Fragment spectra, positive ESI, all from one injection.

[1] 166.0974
mass=83.0610;height=12 [C4H7N2+ (C4H5NO lost)],mass=84.0449;height=12 [C4H6NO+ (C4H6N2 lost)],mass=84.9463;height=4,mass=102.9567;height=7,mass=115.9644;height=42,mass=116.9723;height=16,mass=124.0871;height=100 [C6H10N3+ (C2H2O lost)],mass=125.0713;height=11 [C6H9N2O+ (C2H3N lost)],
mass=125.0825;height=13,mass=125.0909;height=6,mass=125.9722;height=6,mass=133.9745;height=21,mass=148.0868;height=9 [C8H10N3+ (H2O lost)],mass=166.0974;height=53 [C8H12N3O+ precursor]
ID: Likely formula C8H11N3O ([M+H]+, ion C8H12N3O+). This scan alone may not settle the call. Elutes at 9.3 min.

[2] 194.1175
mass=51.0661;height=3,mass=58.0659;height=19 [C3H8N+ (C8H8O2 lost)],mass=83.9999;height=4,mass=107.0489;height=4 [C7H7O+ (C4H9NO lost)],mass=135.0442;height=57 [C8H7O2+ (C3H9N lost)],mass=180.8612;height=5,mass=194.1173;height=100 [C11H16NO2+ precursor]
ID: Tentatively (4-carboxyphenyl)methyl-trimethylazanium, C[N+](C)(C)Cc1ccc(C(=O)O)cc1 (C11H16NO2, [M]+). Elutes at 9.1 min.
Structure candidates for C11H16NO2 [M]+, most likely first: (4-carboxyphenyl)methyl-trimethylazanium, C[N+](C)(C)Cc1ccc(C(=O)O)cc1, p=57%; (3-carboxyphenyl)methyl-trimethylazanium, C[N+](C)(C)Cc1cccc(C(=O)O)c1, p=6%; something else, p=37%

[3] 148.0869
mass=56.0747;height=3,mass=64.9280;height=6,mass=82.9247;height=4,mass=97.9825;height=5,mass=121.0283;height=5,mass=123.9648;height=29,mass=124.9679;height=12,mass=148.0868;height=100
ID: Tentative composition C8H10N3+. This scan alone may not settle the call. Elutes at 9.5 min.

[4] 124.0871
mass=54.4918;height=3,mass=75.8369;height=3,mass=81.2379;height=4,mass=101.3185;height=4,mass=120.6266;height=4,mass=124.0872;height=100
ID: Ion formula C6H10N3+; adduct and structure open. This scan alone may not settle the call. Elutes at 11.6 min.

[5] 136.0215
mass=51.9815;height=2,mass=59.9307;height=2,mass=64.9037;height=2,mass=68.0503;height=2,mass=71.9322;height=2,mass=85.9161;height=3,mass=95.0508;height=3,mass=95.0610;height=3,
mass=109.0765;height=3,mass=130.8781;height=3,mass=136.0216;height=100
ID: Tentative composition C7H6NS+. This scan alone may not settle the call. Elutes at 9.4 min.

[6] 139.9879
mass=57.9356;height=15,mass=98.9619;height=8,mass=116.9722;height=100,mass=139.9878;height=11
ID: Reads as inorganic or metal-containing ion. Elutes at 11.3 min.

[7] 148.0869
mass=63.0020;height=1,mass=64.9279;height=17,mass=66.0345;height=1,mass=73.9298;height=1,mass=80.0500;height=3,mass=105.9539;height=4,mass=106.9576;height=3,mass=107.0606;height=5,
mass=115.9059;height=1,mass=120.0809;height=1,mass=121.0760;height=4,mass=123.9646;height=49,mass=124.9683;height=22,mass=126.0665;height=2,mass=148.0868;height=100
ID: Tentative composition C8H10N3+. Elutes at 11.8 min.

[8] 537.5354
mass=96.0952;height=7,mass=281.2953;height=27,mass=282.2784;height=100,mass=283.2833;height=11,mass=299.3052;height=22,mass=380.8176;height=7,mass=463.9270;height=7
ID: Ion formula C34H69N2O2+; adduct and structure open. Elutes at 11.7 min.

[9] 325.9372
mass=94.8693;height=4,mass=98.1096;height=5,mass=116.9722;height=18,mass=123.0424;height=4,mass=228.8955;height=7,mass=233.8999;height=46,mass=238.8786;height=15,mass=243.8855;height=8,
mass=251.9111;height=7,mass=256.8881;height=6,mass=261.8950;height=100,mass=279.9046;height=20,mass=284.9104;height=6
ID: Reads as inorganic or metal-containing ion. Elutes at 9.6 min.

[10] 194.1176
mass=58.0659;height=20 [C3H8N+ (C8H8O2 lost)],mass=59.0737;height=1,mass=60.0449;height=1,mass=93.0702;height=2,mass=107.0492;height=4 [C7H7O+ (C4H9NO lost)],mass=107.0860;height=2,mass=111.0918;height=1,mass=124.0869;height=3,
mass=135.0441;height=63 [C8H7O2+ (C3H9N lost)],mass=135.0913;height=4,mass=135.1167;height=3 [C10H15+ (CHNO2 lost)],mass=136.0470;height=2,mass=136.0866;height=2,mass=152.0811;height=3,mass=152.0927;height=2,mass=152.1182;height=3,
mass=152.1432;height=2,mass=176.0814;height=2,mass=177.1015;height=1,mass=194.1171;height=100 [C11H16NO2+ precursor]
ID: Tentatively (4-carboxyphenyl)methyl-trimethylazanium, C[N+](C)(C)Cc1ccc(C(=O)O)cc1 (C11H16NO2, [M]+). Elutes at 11.8 min.
Structure candidates for C11H16NO2 [M]+, most likely first: (4-carboxyphenyl)methyl-trimethylazanium, C[N+](C)(C)Cc1ccc(C(=O)O)cc1, p=54%; (3-carboxyphenyl)methyl-trimethylazanium, C[N+](C)(C)Cc1cccc(C(=O)O)c1, p=6%; something else, p=40%

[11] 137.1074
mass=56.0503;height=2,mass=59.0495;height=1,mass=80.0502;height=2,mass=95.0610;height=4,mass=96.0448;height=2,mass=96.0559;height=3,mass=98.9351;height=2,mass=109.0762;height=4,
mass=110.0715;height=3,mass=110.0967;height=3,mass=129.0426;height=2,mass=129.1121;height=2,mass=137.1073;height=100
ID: Likely formula C8H12N2 ([M+H]+, ion C8H13N2+). Elutes at 11.7 min.

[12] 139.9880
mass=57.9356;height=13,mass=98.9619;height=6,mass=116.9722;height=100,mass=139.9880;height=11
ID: Reads as inorganic or metal-containing ion. Elutes at 10.3 min.

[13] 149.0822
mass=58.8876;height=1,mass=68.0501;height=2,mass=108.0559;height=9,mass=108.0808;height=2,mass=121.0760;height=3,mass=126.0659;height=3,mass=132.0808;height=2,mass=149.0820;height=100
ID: Ion formula C7H9N4+; adduct and structure open. Elutes at 11.7 min.

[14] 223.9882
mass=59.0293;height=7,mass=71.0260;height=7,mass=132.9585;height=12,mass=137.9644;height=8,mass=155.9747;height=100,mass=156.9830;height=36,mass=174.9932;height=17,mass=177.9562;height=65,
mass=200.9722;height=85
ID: Reads as inorganic or metal-containing ion. Elutes at 11.7 min.

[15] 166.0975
mass=83.0611;height=5 [C4H7N2+ (C4H5NO lost)],mass=84.0450;height=5 [C4H6NO+ (C4H6N2 lost)],mass=84.9462;height=4,mass=99.8835;height=4,mass=102.9564;height=7,mass=111.9904;height=4,mass=115.9645;height=21,mass=116.9723;height=14,
mass=124.0872;height=100 [C6H10N3+ (C2H2O lost)],mass=125.0713;height=10 [C6H9N2O+ (C2H3N lost)],mass=125.0827;height=6,mass=125.9723;height=9,mass=131.1311;height=3,mass=133.9749;height=11,mass=148.0867;height=6 [C8H10N3+ (H2O lost)],mass=149.0709;height=4 [C8H9N2O+ (NH3 lost)],
mass=166.0975;height=39 [C8H12N3O+ precursor]
ID: Likely formula C8H11N3O ([M+H]+, ion C8H12N3O+). This scan alone may not settle the call. Elutes at 11.7 min.
Structure candidates for C8H11N3O [M+H]+, most likely first: N-(4,6-dimethylpyrimidin-2-yl)acetamide, CC(=O)Nc1nc(C)cc(C)n1, p=6%; N-(2,6-dimethylpyrimidin-4-yl)acetamide, CC(=O)Nc1cc(C)nc(C)n1 (in silico), p=3%; 1-(4,6-dimethyl-1,3,5-triazin-2-yl)propan-2-one, CC(=O)Cc1nc(C)nc(C)n1, p=3%; something else, p=88%

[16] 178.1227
mass=58.0659;height=19 [C3H8N+ (C8H8O lost)],mass=59.0735;height=2,mass=91.0547;height=12 [C7H7+ (C4H9NO lost)],mass=96.9379;height=1,mass=102.9487;height=1,mass=109.0758;height=1,mass=119.0494;height=49 [C8H7O+ (C3H9N lost)],mass=120.0523;height=2,
mass=132.9589;height=3,mass=135.0914;height=1,mass=136.0866;height=3,mass=137.0706;height=1,mass=137.0806;height=1,mass=137.1073;height=3,mass=137.9633;height=2,mass=138.0910;height=1,
mass=141.9588;height=2,mass=142.9663;height=1,mass=144.9819;height=1,mass=150.1020;height=1,mass=155.9747;height=14,mass=160.0862;height=1,mass=161.0706;height=1,mass=161.1077;height=3,
mass=162.1025;height=2,mass=178.1219;height=100 [C11H16NO+ precursor]
ID: Likely formula C11H16NO ([M]+, ion C11H16NO+). Elutes at 11.8 min.
Structure candidates for C11H16NO [M]+, most likely first: trimethyl(phenacyl)azanium, C[N+](C)(C)CC(=O)c1ccccc1, p=15%; (2-formylphenyl)methyl-trimethylazanium, C[N+](C)(C)Cc1ccccc1C=O, p=13%; (4-formylphenyl)methyl-trimethylazanium, C[N+](C)(C)Cc1ccc(C=O)cc1, p=4%; something else, p=68%

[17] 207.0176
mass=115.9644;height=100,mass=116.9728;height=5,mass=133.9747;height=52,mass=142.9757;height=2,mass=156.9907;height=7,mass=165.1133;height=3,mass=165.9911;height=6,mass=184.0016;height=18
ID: Reads as inorganic or metal-containing ion. This scan alone may not settle the call. Elutes at 9.6 min.

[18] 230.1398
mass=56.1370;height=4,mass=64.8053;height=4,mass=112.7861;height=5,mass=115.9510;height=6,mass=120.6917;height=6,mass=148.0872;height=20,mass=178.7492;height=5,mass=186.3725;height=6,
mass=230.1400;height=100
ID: Tentative composition C12H16N5+. This scan alone may not settle the call. Elutes at 11.7 min.

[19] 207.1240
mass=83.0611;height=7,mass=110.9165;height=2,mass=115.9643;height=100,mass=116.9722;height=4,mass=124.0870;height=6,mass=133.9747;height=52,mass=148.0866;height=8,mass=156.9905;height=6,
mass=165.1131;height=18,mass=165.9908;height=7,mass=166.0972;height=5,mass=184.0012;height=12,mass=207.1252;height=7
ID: Ion formula C10H15N4O+; adduct and structure open. This scan alone may not settle the call. Some main peaks are unassigned, so the spectrum may be mixed. Elutes at 9.1 min.

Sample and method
Acquired on: Q Exactive
Run type: blank
Method: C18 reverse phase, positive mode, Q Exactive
Project: ONR Primary - Stool and Plasma
Keywords: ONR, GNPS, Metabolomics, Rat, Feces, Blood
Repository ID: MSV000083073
